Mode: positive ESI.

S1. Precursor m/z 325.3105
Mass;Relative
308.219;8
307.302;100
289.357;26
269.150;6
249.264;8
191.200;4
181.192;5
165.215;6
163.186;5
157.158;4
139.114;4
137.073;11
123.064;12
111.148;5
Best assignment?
Best ion formula, uncertain: C21H41O2+. Elutes at 27.6 min.

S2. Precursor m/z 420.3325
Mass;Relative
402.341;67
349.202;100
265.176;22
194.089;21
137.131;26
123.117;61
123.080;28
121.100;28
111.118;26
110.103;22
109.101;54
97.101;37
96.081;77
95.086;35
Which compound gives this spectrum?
By mass alone: 123.117 C9H15+, 111.118 C8H15+, 109.101 C8H13+, 97.101 C7H13+, 96.081 C6H10N+, 95.086 C7H11+. Elutes at 29.2 min.

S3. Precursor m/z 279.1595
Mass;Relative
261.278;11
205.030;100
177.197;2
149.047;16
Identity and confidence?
Ion formula C16H23O4+; adduct and structure open. A better scan would help confirm this. Much of the strong signal is not assigned to this ion. Elutes at 27.5 min.

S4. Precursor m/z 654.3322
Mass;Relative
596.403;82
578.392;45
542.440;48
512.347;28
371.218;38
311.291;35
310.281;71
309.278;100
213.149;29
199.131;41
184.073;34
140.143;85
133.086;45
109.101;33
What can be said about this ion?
By mass alone: 140.143 C9H18N+, 109.101 C8H13+. Elutes at 27.5 min.

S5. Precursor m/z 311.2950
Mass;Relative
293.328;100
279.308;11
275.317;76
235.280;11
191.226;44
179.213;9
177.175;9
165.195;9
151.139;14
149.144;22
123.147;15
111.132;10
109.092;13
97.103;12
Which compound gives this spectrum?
Best ion formula, uncertain: C20H39O2+. Much of the strong signal is not assigned to this ion. Elutes at 26.9 min.

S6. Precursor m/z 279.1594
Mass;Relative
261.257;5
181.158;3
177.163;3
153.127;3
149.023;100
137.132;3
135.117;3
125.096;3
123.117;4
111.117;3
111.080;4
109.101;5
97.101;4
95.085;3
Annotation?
Likely formula C16H22O4 ([M+H]+, ion C16H23O4+). Elutes at 26.4 min.
Assigned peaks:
  109.101 C8H13+
  123.117 C9H15+
  149.023 C8H5O3+
Candidates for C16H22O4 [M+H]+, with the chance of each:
  Diisobutyl phthalate, CC(C)COC(=O)c1ccccc1C(=O)OCC(C)C (0.30)
  Dibutyl phthalate, CCCCOC(=O)c1ccccc1C(=O)OCCCC (0.11)
  MEHP, CCCCC(CC)COC(=O)c1ccccc1C(=O)O (0.06)
  Octyl hydrogen phthalate, CCCCCCCCOC(=O)c1ccccc1C(=O)O (0.06)
  something else (0.47)

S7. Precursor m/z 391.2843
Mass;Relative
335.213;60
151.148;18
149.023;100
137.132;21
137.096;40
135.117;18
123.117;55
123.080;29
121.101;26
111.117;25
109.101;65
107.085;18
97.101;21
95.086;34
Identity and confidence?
Best ion formula, uncertain: C24H39O4+. Elutes at 29.2 min.
Assigned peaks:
  95.086 C7H11+
  97.101 C7H13+
  107.085 C8H11+
  109.101 C8H13+
  111.117 C8H15+
  121.101 C9H13+
  123.080 C8H11O+
  123.117 C9H15+
  135.117 C10H15+
  137.096 C9H13O+
  137.132 C10H17+
  149.023 C8H5O3+
  151.148 C11H19+

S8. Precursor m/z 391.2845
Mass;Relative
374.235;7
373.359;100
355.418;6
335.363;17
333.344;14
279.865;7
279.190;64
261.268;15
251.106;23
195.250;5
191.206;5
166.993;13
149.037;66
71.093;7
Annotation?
Best ion formula, uncertain: C24H39O4+. Much of the strong signal is not assigned to this ion. Elutes at 27.2 min.

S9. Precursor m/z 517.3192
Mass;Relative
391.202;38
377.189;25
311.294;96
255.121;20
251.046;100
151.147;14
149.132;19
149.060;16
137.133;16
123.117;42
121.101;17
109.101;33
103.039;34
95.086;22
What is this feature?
By mass alone: 149.132 C11H17+, 137.133 C10H17+, 123.117 C9H15+, 121.101 C9H13+, 109.101 C8H13+, 103.039 C4H7O3+, 95.086 C7H11+. Elutes at 28.4 min.

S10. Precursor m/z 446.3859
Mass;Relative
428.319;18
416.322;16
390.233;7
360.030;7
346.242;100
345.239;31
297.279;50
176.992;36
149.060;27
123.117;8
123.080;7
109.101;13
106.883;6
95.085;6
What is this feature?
By mass alone: 123.117 C9H15+, 109.101 C8H13+, 95.085 C7H11+. Elutes at 28.3 min.

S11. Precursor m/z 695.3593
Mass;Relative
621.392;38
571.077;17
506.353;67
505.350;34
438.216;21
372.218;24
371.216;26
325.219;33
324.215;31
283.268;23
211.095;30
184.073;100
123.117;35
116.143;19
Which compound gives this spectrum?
By mass alone: 123.117 C9H15+, 116.143 C7H18N+. Elutes at 26.6 min.

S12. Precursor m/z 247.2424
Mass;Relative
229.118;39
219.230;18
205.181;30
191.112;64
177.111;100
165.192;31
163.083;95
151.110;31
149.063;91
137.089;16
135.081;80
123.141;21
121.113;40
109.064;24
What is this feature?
Ion formula C18H31+; adduct and structure open. A better scan would help confirm this. Much of the strong signal is not assigned to this ion. Elutes at 27.9 min.

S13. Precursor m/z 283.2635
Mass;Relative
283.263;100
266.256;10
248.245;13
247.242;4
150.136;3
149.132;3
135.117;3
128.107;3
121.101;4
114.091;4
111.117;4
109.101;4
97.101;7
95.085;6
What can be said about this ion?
Likely formula C18H34O2 ([M+H]+, ion C18H35O2+). Elutes at 27.8 min.

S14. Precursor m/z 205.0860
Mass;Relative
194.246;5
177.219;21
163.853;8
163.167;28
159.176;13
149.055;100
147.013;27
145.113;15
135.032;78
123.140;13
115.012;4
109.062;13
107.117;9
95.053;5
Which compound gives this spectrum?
Ion formula C12H13O3+; adduct and structure open. A better scan would help confirm this. Much of the strong signal is not assigned to this ion. Elutes at 27.2 min.

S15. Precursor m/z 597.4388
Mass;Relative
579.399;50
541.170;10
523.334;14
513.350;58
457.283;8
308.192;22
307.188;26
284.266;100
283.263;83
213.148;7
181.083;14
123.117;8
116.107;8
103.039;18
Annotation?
By mass alone: 123.117 C9H15+, 103.039 C4H7O3+. Elutes at 27.9 min.

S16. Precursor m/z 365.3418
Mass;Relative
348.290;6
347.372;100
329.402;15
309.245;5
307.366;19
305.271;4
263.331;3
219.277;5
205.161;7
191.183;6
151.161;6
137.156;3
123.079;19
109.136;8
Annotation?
Ion formula C24H45O2+; adduct and structure open. A better scan would help confirm this. Much of the strong signal is not assigned to this ion. Elutes at 27.6 min.

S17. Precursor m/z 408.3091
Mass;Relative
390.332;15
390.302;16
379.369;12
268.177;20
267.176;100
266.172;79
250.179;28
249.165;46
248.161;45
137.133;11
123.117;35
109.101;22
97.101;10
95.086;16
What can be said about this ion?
By mass alone: 137.133 C10H17+, 123.117 C9H15+, 109.101 C8H13+, 97.101 C7H13+, 95.086 C7H11+. Elutes at 28.1 min.

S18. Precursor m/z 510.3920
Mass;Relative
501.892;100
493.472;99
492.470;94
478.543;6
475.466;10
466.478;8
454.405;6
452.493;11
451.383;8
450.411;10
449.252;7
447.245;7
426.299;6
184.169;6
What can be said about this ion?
Best ion formula, uncertain: C26H57NO6P+. Much of the strong signal is not assigned to this ion. Elutes at 27.6 min.

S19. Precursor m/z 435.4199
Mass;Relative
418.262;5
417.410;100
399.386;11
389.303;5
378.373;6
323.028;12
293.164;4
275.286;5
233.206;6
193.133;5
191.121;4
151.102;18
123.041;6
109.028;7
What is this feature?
Best ion formula, uncertain: C29H55O2+. Elutes at 29.1 min.
Assigned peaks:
  417.410 C29H53O+

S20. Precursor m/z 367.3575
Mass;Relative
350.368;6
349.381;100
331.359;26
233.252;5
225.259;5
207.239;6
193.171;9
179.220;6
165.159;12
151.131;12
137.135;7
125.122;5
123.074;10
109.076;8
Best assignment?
Best ion formula, uncertain: C24H47O2+. Much of the strong signal is not assigned to this ion. Elutes at 29.0 min.

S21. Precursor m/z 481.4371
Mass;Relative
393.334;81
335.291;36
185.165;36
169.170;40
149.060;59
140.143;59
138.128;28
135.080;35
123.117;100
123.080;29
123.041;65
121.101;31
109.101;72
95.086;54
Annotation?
By mass alone: 169.170 C10H21N2+, 140.143 C9H18N+, 138.128 C9H16N+, 123.117 C9H15+, 121.101 C9H13+, 109.101 C8H13+, 95.086 C7H11+. Candidate ion formulas, none certain: C29H57N2O3+ (85% of fragment height). Elutes at 27.3 min.

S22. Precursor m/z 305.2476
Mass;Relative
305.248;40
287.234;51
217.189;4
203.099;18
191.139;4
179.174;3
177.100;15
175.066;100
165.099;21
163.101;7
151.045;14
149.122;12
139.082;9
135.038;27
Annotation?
Best ion formula, uncertain: C20H33O2+. Much of the strong signal is not assigned to this ion. Elutes at 28.0 min.

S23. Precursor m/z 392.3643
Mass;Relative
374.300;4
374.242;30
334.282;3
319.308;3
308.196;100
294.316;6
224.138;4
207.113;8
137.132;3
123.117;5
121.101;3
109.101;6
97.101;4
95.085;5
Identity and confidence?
By mass alone: 109.101 C8H13+, 95.085 C7H11+. Elutes at 27.1 min.

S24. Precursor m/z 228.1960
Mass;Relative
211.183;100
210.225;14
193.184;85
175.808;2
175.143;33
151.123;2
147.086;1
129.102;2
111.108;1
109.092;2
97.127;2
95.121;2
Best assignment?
Ion formula C13H26NO2+; adduct and structure open. A better scan would help confirm this. Much of the strong signal is not assigned to this ion. Elutes at 28.0 min.

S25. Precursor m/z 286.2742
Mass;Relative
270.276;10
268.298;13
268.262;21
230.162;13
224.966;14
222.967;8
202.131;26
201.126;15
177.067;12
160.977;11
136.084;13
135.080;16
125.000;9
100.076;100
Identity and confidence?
Likely formula C17H35NO2 ([M+H]+, ion C17H36NO2+). Elutes at 26.7 min.

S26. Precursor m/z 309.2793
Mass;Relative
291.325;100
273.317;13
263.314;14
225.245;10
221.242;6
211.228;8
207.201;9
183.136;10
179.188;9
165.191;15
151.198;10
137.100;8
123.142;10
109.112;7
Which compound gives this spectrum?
Best ion formula, uncertain: C20H37O2+. Much of the strong signal is not assigned to this ion. Elutes at 28.2 min.

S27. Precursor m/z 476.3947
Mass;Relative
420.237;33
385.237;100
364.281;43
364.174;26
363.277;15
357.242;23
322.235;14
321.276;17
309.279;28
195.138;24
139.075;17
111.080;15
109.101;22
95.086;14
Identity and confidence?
Likely formula C26H50O6 ([M+NH4]+, ion C26H54NO6+). Elutes at 28.3 min.

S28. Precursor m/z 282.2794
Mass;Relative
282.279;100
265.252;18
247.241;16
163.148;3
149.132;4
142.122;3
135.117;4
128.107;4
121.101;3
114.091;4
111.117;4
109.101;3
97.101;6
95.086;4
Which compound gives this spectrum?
A weak lead: FA 18:1 amide, C18H35NO, [M+H]+. Elutes at 27.8 min.
Assigned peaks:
  95.086 C7H11+
  97.101 C7H13+
  109.101 C8H13+
  111.117 C8H15+
  114.091 C6H12NO+
  121.101 C9H13+
  128.107 C7H14NO+
  135.117 C10H15+
  142.122 C8H16NO+
  149.132 C11H17+
  247.241 C18H31+
  265.252 C18H33O+
  282.279 C18H36NO+ precursor

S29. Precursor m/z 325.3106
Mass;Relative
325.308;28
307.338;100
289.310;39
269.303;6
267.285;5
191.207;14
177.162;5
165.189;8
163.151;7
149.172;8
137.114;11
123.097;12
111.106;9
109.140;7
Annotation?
Ion formula C21H41O2+; adduct and structure open. A better scan would help confirm this. Much of the strong signal is not assigned to this ion. Elutes at 28.6 min.

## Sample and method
Organism: Homo sapiens
MS platform: LTQ Orbitrap Velos
Time: 36 h
Method: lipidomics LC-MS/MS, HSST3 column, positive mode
Material: primary lung fibroblasts
Treatment: mock infection (control)
Title: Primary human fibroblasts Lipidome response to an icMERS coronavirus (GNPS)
